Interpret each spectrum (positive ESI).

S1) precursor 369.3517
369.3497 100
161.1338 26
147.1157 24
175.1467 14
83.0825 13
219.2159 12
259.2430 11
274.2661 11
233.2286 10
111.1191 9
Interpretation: Composition C27H45+; not identified further. A better scan would help confirm this. tR 569 s.

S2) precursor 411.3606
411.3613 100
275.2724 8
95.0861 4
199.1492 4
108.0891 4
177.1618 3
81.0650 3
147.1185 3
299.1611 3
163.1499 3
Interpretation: Tentative composition C29H47O+. A better scan would help confirm this. tR 570 s.

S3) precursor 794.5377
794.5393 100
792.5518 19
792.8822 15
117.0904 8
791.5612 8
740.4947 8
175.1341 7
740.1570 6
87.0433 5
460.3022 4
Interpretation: Fragments with one fitting formula: 87.0433 C4H7O2+. tR 577 s.

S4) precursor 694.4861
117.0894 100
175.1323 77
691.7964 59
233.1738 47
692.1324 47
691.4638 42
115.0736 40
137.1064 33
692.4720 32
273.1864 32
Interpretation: Fragments with one fitting formula: 137.1064 C8H13N2+. tR 578 s.

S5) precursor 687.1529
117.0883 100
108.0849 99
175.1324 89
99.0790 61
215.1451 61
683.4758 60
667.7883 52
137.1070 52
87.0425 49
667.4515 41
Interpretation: Fragments with one fitting formula: 137.1070 C8H13N2+. tR 579 s.

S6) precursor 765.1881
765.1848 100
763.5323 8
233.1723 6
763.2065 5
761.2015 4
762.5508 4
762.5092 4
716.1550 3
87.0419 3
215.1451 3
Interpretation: Tentative composition C32H38NaO20+. A better scan would help confirm this. tR 579 s.

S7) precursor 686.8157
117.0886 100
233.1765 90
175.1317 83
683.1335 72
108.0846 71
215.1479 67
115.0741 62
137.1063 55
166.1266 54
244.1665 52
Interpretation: Fragments with one fitting formula: 137.1063 C8H13N2+. tR 580 s.

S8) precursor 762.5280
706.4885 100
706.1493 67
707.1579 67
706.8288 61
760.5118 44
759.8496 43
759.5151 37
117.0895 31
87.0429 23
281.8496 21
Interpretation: Tentative composition C40H77NO10P+. A better scan would help confirm this. Much of the strong signal is not assigned to this ion. tR 598 s.

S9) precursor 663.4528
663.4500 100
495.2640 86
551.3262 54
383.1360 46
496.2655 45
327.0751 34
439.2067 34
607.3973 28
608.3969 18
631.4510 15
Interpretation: Composition C42H64O4P+; not identified further. A better scan would help confirm this. tR 602 s.

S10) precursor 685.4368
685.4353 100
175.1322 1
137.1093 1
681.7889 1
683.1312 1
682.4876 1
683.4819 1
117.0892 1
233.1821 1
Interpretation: Composition C42H63NaO4P+; not identified further. This ion alone may not settle the call. tR 604 s.

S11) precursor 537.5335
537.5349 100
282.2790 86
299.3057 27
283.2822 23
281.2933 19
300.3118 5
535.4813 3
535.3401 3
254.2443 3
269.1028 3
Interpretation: [M+H]+ of C34H68N2O2; a weak lead is N-[2-(hexadecanoylamino)ethyl]hexadecanamide, CCCCCCCCCCCCCCCC(=O)NCCNC(=O)CCCCCCCCCCCCCCC or something close to it. A better scan would help confirm this. tR 624 s.
Peak assignments: 281.2933: C18H37N2+; 282.2790: C18H36NO+; 299.3057: C18H39N2O+; 537.5349: precursor
Ranked candidates for C34H68N2O2 [M+H]+: N-[2-(hexadecanoylamino)ethyl]hexadecanamide, CCCCCCCCCCCCCCCC(=O)NCCNC(=O)CCCCCCCCCCCCCCC 0.70; something else 0.30
